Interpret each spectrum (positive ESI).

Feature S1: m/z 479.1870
403.966[2], 340.939[2], 256.253[2],
245.301[2], 206.092[15], 205.090[18] (C15H11N+•),
204.087[21] (C8H14NO5+), 188.082[6], 187.080[6],
186.076[16] (C8H12NO4+), 170.071[7], 169.070[8],
168.066[17] (C8H10NO3+), 162.178[2], 146.071[3],
145.069[4], 144.065[11] (C6H10NO3+), 140.060[18],
139.059[31], 138.055[100] (C7H8NO2+), 128.060[4],
127.059[8], 126.055[32] (C6H8NO2+), 120.081[3],
98.061[7] (C5H8NO+), 96.045[13] (C5H6NO+), 85.049[3],
84.081[3], 84.045[11] (C4H6NO+), 70.066[3]
Interpretation: Likely (NAG)(NAM)-None, CC(=O)NC1C(OC2C(CO)OC(O)C(NC(C)=O)C2OC(C)C(=O)O)OC(CO)C(O)C1O or a close isomer (C19H32N2O13, [M+H-H2O]+). Likely class: Organooxygen compounds. tR 218 s.
Chance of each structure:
(NAG)(NAM)-None, CC(=O)NC1C(OC2C(CO)OC(O)C(NC(C)=O)C2OC(C)C(=O)O)OC(CO)C(O)C1O as [M+H-H2O]+ 14%
(NAG)(anNAM)-None, CC(=O)NC1C(OC2C3COC(O3)C(NC(C)=O)C2OC(C)C(=O)O)OC(CO)C(O)C1O as [M+H]+ 4%
not listed 82%

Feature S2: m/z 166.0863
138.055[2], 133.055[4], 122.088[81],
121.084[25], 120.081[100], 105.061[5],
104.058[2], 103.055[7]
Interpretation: [M+H]+ of C9H11NO2: Phenylalanine, NC(Cc1ccccc1)C(=O)O. Some main peaks are unassigned, so the spectrum may be mixed. tR 221 s.

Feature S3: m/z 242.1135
225.087[5] (C10H13N2O4+ loss of NH3), 225.016[11], 219.949[3],
211.091[13], 197.129[13], 196.933[3],
179.118[6], 177.055[3], 165.085[9],
154.051[2], 142.086[3], 140.071[2],
132.102[3], 129.103[5] (C6H13N2O+ loss of C4H3NO3), 128.071[4],
127.039[15] (C6H7O3+ loss of C4H9N3O), 126.055[2], 121.065[5] (C8H9O+ loss of C2H7N3O3),
116.995[4], 109.029[33] (C6H5O2+ loss of C4H11N3O2), 102.055[2],
99.045[23] (C5H7O2+ loss of C5H9N3O2), 98.985[100], 98.060[3],
86.097[12] (C5H12N+ loss of C5H4N2O4), 85.029[8] (C4H5O2+ loss of C6H11N3O2), 84.081[18] (C5H10N+ loss of C5H6N2O4),
84.045[9] (C4H6NO+ loss of C6H10N2O3), 82.066[3], 81.034[47] (C5H5O+ loss of C5H11N3O3),
72.081[3], 71.050[9] (C4H7O+ loss of C6H9N3O3), 70.066[10] (C4H8N+ loss of C6H8N2O4)
Interpretation: Tentative composition C10H16N3O4+. tR 222 s.

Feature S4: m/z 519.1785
519.180[100] (C19H32N2NaO13+ precursor), 501.169[3] (C19H30N2NaO12+ loss of H2O), 447.158[15] (C16H28N2NaO11+ loss of C3H4O2),
429.148[16] (C16H26N2NaO10+ loss of C3H6O3), 411.138[1] (C16H24N2NaO9+ loss of C3H8O4), 351.115[1],
346.110[5], 327.114[1], 316.135[1],
316.100[11] (C11H19NNaO8+), 298.089[1], 286.088[1],
244.103[1], 244.079[15] (C8H15NNaO6+), 226.069[25] (C8H13NNaO5+),
208.058[3] (C8H11NNaO4+), 168.065[1], 167.031[1],
166.048[1] (C6H9NNaO3+), 148.037[2] (C6H7NNaO2+), 144.065[1],
143.032[1] (C4H8NaO4+), 138.055[6] (C7H8NO2+), 126.055[2] (C6H8NO2+),
124.037[1] (C4H7NNaO2+), 120.081[1], 113.021[1] (C3H6NaO3+),
98.061[1], 96.045[1], 84.081[1],
84.045[1], 83.011[1]
Interpretation: [M+Na]+ of C19H32N2O13, probably (NAG)(NAM)-None, CC(=O)NC1C(OC2C(CO)OC(O)C(NC(C)=O)C2OC(C)C(=O)O)OC(CO)C(O)C1O. Likely class: Organooxygen compounds. tR 223 s.
Chance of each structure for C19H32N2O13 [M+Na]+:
(NAG)(NAM)-None, CC(=O)NC1C(OC2C(CO)OC(O)C(NC(C)=O)C2OC(C)C(=O)O)OC(CO)C(O)C1O 75%
CC(=O)NC(C=O)C(OC(C)C(=O)O)C(OC1OC(CO)C(O)C(O)C1NC(C)=O)C(O)CO 10%
beta-MurNAc-(1->4)-GlcpNAc, CC(=O)NC1C(O)OC(CO)C(OC2OC(CO)C(O)C(OC(C)C(=O)O)C2NC(C)=O)C1O 3%
not listed 12%

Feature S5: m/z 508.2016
204.086[4] (C8H14NO5+), 202.072[12] (C8H12NO5+), 186.077[3],
184.061[12] (C8H10NO4+), 168.065[12] (C8H10NO3+), 167.090[40],
166.086[62] (C9H12NO2+), 160.060[4], 149.060[2],
144.065[2], 142.050[9] (C6H8NO3+), 138.055[66] (C7H8NO2+),
131.049[2], 126.055[15] (C6H8NO2+), 121.084[55],
120.081[100] (C8H10N+), 103.054[3], 98.060[2],
96.045[10] (C5H6NO+), 84.045[6] (C4H6NO+)
Interpretation: Tentative composition C21H34NO13+. tR 226 s.

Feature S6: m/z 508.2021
290.081[2], 276.107[2], 204.087[2],
202.071[8] (C8H12NO5+), 186.076[3], 184.061[7] (C8H10NO4+),
168.066[8] (C8H10NO3+), 167.090[48], 166.086[63] (C9H12NO2+),
149.060[3], 142.050[5] (C6H8NO3+), 138.055[40] (C7H8NO2+),
131.049[3], 126.055[9] (C6H8NO2+), 121.084[55],
120.081[100] (C8H10N+), 104.058[3], 103.054[2],
96.045[7] (C5H6NO+), 84.045[3]
Interpretation: Tentative composition C21H34NO13+. tR 228 s.

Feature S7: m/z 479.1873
314.358[3], 272.161[5], 243.234[3],
206.091[13], 205.090[14] (C15H11N+•), 204.087[24] (C8H14NO5+),
188.081[9], 187.080[6], 186.076[15] (C8H12NO4+),
170.070[6], 169.069[9], 168.065[15] (C8H10NO3+),
145.070[4], 144.065[16] (C6H10NO3+), 140.060[16],
139.058[32], 138.055[100] (C7H8NO2+), 128.060[4],
127.058[10], 126.055[25] (C6H8NO2+), 108.989[3],
98.060[5] (C5H8NO+), 96.045[9] (C5H6NO+), 85.048[4],
84.081[4] (C5H10N+), 84.045[14] (C4H6NO+)
Interpretation: Likely (NAG)(NAM)-None, CC(=O)NC1C(OC2C(CO)OC(O)C(NC(C)=O)C2OC(C)C(=O)O)OC(CO)C(O)C1O or a close isomer (C19H32N2O13, [M+H-H2O]+). Likely class: Organooxygen compounds. tR 243 s.
Chance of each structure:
(NAG)(NAM)-None, CC(=O)NC1C(OC2C(CO)OC(O)C(NC(C)=O)C2OC(C)C(=O)O)OC(CO)C(O)C1O as [M+H-H2O]+ 14%
(NAG)(anNAM)-None, CC(=O)NC1C(OC2C3COC(O3)C(NC(C)=O)C2OC(C)C(=O)O)OC(CO)C(O)C1O as [M+H]+ 4%
not listed 82%

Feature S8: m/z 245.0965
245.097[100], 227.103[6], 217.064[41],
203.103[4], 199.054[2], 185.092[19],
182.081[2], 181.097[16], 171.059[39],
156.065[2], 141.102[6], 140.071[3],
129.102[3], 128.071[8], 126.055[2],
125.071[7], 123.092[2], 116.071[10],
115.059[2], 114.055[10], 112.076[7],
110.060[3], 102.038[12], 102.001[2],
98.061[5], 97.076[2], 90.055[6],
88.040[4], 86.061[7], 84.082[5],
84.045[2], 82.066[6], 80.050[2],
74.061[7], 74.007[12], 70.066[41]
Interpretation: Low-mass fragments fit 141.102 C7H13N2O+, 140.071 C7H10NO2+, 129.102 C6H13N2O+, 128.071 C6H10NO2+, 125.071 C6H9N2O+, 123.092 C7H11N2+, 116.071 C5H10NO2+, 114.055 C5H8NO2+, 112.076 C6H10NO+, 110.060 C6H8NO+, 98.061 C5H8NO+, 90.055 C3H8NO2+, 88.040 C3H6NO2+, 86.061 C4H8NO+, 84.082 C5H10N+, 82.066 C5H8N+, 80.050 C5H6N+, 74.061 C3H8NO+, 70.066 C4H8N+. Commonly read as 70.066 (proline immonium), though other structures fit. tR 270 s.

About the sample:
Sample metadata: run type: blank
Dataset: Streptomyces clavuligerus Lab
MassIVE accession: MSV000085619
